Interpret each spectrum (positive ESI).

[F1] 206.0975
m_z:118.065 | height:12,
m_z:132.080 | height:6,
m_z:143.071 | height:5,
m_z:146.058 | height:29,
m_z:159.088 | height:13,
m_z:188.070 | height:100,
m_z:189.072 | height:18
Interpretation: Fragments with one fitting formula: 132.080 C9H10N+, 118.065 C8H8N+. Formula: undetermined. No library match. It comes off at 80 s.

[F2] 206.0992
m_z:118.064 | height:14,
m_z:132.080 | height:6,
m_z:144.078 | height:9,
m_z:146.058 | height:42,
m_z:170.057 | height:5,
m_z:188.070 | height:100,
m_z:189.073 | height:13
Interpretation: Fragments with one fitting formula: 132.080 C9H10N+, 118.064 C8H8N+. Formula: undetermined. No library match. It comes off at 81 s.

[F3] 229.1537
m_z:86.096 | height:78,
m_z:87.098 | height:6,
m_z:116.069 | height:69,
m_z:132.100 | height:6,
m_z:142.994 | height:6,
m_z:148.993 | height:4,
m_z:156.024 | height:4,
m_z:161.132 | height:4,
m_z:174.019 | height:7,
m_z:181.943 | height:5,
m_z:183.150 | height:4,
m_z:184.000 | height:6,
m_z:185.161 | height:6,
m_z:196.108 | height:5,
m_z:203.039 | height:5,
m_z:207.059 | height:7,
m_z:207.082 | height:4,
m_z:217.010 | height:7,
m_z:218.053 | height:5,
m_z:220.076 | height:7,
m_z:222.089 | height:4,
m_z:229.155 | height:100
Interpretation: Formula candidates: C11H21N2O3+, score 0.62. Top candidate: [M+H]+ of C11H20N2O3. Under C11H21N2O3+: peaks explained: 116.069 C5H10NO2+, 86.096 C5H12N+. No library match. It comes off at 84 s.

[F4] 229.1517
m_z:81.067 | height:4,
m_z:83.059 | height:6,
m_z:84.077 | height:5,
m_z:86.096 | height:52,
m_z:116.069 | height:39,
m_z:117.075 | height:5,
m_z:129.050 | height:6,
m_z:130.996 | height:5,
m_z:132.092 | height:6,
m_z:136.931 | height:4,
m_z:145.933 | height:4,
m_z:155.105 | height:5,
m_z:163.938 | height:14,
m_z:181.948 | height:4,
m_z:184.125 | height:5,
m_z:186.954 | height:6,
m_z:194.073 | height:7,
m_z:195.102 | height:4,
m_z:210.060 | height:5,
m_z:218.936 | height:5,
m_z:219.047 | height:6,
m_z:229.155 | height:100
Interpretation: Fragments with one fitting formula: 116.069 C5H10NO2+, 86.096 C5H12N+, 83.059 C4H7N2+. Commonly read as 86.096 (leucine or isoleucine immonium), though other structures fit. Formula: undetermined. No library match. It comes off at 85 s.

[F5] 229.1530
m_z:82.064 | height:7 | ion:C5H8N+,
m_z:84.083 | height:6,
m_z:86.096 | height:67 | ion:C5H12N+,
m_z:114.057 | height:5,
m_z:116.069 | height:90 | ion:C5H10NO2+,
m_z:117.074 | height:20,
m_z:118.077 | height:6,
m_z:129.102 | height:6 | ion:C6H13N2O+,
m_z:132.101 | height:6 | ion:C6H14NO2+,
m_z:145.926 | height:7,
m_z:147.112 | height:6 | ion:C6H15N2O2+,
m_z:155.102 | height:10,
m_z:167.074 | height:7,
m_z:186.168 | height:6,
m_z:186.957 | height:11,
m_z:192.947 | height:6,
m_z:198.128 | height:8,
m_z:201.085 | height:6,
m_z:205.135 | height:8,
m_z:215.958 | height:8,
m_z:219.076 | height:9,
m_z:229.152 | height:100 | ion:C11H21N2O3+ (precursor)
Interpretation: Likely formula C11H20N2O3 ([M+H]+, ion C11H21N2O3+). This scan alone may not settle the call. Confidence 0.90. It comes off at 88 s.
Possible structures for C11H20N2O3 [M+H]+ (probability): H-Ile-Pro-OH, CCC(C)C(N)C(=O)N1CCCC1C(=O)O: 16% | Leucylproline, CC(C)CC(N)C(=O)N1CCCC1C(=O)O: 11% | other: 73%

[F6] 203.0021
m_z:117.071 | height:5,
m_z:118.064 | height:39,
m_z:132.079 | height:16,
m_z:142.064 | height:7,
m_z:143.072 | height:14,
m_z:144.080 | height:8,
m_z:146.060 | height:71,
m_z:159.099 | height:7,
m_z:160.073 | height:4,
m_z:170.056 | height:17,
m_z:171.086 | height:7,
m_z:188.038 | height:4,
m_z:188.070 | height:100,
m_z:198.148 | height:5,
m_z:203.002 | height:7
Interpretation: Formula: undetermined. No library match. It comes off at 89 s.

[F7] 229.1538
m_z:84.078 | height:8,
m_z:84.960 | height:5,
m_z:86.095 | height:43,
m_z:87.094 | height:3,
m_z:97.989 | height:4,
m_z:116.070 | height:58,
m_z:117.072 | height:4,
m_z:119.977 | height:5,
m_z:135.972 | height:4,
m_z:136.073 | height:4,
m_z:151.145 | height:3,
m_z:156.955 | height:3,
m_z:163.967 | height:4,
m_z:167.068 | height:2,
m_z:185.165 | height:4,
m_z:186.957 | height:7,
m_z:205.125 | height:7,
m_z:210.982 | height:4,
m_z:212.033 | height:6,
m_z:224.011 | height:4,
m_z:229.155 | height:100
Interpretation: Fragments with one fitting formula: 116.070 C5H10NO2+, 86.095 C5H12N+. Commonly read as 86.095 (leucine or isoleucine immonium), though other structures fit. Formula: undetermined. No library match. It comes off at 89 s.

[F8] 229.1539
m_z:85.028 | height:4 | ion:C4H5O2+,
m_z:86.097 | height:69 | ion:C5H12N+,
m_z:101.060 | height:5,
m_z:116.069 | height:100 | ion:C5H10NO2+,
m_z:132.060 | height:4,
m_z:132.101 | height:7 | ion:C6H14NO2+,
m_z:183.991 | height:5,
m_z:186.964 | height:6,
m_z:187.973 | height:6,
m_z:196.091 | height:5,
m_z:205.034 | height:4,
m_z:207.054 | height:4,
m_z:216.099 | height:6,
m_z:229.152 | height:92 | ion:C11H21N2O3+ (precursor)
Interpretation: Likely formula C11H20N2O3 ([M+H]+, ion C11H21N2O3+). This scan alone may not settle the call. Confidence 0.93. It comes off at 91 s.
Possible structures for C11H20N2O3 [M+H]+ (probability): H-Ile-Pro-OH, CCC(C)C(N)C(=O)N1CCCC1C(=O)O: 16% | Leucylproline, CC(C)CC(N)C(=O)N1CCCC1C(=O)O: 12% | other: 72%

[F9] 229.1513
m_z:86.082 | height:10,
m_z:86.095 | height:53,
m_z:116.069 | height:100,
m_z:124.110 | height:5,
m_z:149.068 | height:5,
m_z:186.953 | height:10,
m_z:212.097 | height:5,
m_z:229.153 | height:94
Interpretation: Fragments with one fitting formula: 86.095 C5H12N+. Commonly read as 86.095 (leucine or isoleucine immonium), though other structures fit. Formula: undetermined. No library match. It comes off at 92 s.

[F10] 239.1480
m_z:89.058 | height:97 | ion:C4H9O2+,
m_z:90.063 | height:6,
m_z:107.066 | height:7,
m_z:133.085 | height:92 | ion:C6H13O3+,
m_z:134.092 | height:10,
m_z:146.060 | height:4,
m_z:151.094 | height:13,
m_z:152.093 | height:5,
m_z:174.986 | height:5,
m_z:177.107 | height:17,
m_z:192.010 | height:6,
m_z:192.121 | height:6,
m_z:195.095 | height:4,
m_z:195.119 | height:7,
m_z:221.120 | height:4,
m_z:239.148 | height:100 | ion:C10H23O6+ (precursor)
Interpretation: Likely pentaethylene glycol, OCCOCCOCCOCCOCCO (C10H22O6, [M+H]+). This scan alone may not settle the call. Confidence 0.86. It comes off at 102 s.
Possible structures for C10H22O6 [M+H]+ (probability): pentaethylene glycol, OCCOCCOCCOCCOCCO: 86% | other: 14%

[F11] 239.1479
m_z:89.059 | height:95 | ion:C4H9O2+,
m_z:90.062 | height:5,
m_z:107.053 | height:5,
m_z:133.084 | height:83 | ion:C6H13O3+,
m_z:134.089 | height:4,
m_z:141.048 | height:4,
m_z:151.093 | height:8,
m_z:177.111 | height:22,
m_z:195.119 | height:10,
m_z:206.005 | height:4,
m_z:222.142 | height:4,
m_z:239.146 | height:100 | ion:C10H23O6+ (precursor)
Interpretation: Likely pentaethylene glycol, OCCOCCOCCOCCOCCO (C10H22O6, [M+H]+). Class: Organooxygen compounds. This scan alone may not settle the call. Confidence 0.86. It comes off at 103 s.
Possible structures for C10H22O6 [M+H]+ (probability): pentaethylene glycol, OCCOCCOCCOCCOCCO: 86% | other: 14%

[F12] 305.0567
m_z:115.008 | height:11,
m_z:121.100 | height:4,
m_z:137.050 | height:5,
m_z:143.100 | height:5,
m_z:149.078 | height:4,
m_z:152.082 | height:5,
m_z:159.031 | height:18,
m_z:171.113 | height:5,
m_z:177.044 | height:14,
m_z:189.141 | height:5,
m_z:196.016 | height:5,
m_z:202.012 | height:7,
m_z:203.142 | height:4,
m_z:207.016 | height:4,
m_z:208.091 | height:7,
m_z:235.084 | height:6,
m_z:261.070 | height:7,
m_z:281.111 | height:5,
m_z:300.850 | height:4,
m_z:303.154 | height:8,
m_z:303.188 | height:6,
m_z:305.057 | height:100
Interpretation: Formula: undetermined. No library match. It comes off at 105 s.

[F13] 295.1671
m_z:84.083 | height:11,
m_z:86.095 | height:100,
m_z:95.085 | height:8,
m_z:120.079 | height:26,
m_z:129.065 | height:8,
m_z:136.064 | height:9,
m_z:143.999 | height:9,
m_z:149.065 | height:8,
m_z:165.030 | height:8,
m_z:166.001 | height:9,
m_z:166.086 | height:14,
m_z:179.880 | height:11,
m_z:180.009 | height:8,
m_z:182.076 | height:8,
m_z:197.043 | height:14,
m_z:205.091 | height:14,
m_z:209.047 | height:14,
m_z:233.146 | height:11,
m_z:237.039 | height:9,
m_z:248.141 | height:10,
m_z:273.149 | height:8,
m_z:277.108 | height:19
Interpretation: Ion formula probably C15H23N2O4+. This scan alone may not settle the call. Some main peaks are unassigned, so the spectrum may be mixed. It comes off at 109 s.

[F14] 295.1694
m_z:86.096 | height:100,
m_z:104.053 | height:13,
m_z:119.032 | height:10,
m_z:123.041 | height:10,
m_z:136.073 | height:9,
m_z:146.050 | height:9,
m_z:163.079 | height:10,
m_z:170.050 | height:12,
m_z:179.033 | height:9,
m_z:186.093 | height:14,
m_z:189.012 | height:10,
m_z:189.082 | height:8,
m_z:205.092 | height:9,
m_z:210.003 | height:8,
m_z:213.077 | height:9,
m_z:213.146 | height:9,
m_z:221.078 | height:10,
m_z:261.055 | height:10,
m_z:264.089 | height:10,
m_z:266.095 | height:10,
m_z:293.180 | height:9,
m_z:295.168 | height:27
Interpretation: Fragments with one fitting formula: 86.096 C5H12N+. Commonly read as 86.096 (leucine or isoleucine immonium), though other structures fit. Formula: undetermined. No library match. It comes off at 111 s.

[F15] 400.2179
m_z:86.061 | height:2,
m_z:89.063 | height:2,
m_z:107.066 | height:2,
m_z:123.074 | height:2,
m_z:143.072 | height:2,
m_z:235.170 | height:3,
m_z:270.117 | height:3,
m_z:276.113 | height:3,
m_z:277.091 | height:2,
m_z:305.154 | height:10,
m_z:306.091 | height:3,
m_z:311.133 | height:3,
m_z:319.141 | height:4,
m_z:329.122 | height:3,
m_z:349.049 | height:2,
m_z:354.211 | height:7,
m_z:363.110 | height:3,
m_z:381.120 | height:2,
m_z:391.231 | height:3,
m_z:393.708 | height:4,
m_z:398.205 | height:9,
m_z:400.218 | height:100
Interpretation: Mass differences fit CH2O2 to 354.211. Formula: undetermined. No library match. It comes off at 112 s.

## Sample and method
Sample origin: Homo sapiens
Instrument: maXis
Study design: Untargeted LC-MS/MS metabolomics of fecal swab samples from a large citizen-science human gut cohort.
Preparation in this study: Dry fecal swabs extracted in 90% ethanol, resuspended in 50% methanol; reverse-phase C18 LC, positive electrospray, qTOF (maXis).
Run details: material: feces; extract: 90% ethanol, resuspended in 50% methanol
Project: AmericanGut3K dataset
MassIVE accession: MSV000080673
